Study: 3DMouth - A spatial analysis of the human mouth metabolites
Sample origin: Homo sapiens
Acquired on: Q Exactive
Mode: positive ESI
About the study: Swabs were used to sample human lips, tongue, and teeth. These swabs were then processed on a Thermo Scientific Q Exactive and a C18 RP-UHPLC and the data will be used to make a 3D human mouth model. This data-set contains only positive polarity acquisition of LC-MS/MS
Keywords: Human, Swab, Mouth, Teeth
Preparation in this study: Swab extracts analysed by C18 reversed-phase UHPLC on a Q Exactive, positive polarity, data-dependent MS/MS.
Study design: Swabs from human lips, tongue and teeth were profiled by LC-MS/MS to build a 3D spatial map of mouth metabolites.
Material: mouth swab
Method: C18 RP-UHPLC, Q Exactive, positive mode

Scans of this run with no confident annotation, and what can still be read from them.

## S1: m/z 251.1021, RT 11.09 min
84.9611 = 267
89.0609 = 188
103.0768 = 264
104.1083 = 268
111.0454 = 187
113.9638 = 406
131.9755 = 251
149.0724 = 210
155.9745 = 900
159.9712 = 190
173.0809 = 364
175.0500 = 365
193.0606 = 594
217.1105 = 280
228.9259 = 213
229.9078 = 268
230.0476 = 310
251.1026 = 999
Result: Tentative composition C12H15N2O4+. A better scan would help confirm this.

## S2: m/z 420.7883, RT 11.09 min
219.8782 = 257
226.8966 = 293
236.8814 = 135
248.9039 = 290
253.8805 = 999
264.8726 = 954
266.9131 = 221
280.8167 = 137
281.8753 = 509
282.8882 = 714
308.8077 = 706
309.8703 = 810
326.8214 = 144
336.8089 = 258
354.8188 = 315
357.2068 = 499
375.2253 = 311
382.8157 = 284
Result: Reads as inorganic or metal-containing ion.

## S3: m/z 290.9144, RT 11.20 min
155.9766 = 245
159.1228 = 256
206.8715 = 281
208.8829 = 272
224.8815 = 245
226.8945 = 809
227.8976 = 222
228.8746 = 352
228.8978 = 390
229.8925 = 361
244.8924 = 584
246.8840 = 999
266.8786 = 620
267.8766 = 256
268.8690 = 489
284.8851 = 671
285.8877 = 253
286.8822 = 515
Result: Tentative composition C8H4BrO7+. Some main peaks are unassigned, so the spectrum may be mixed.
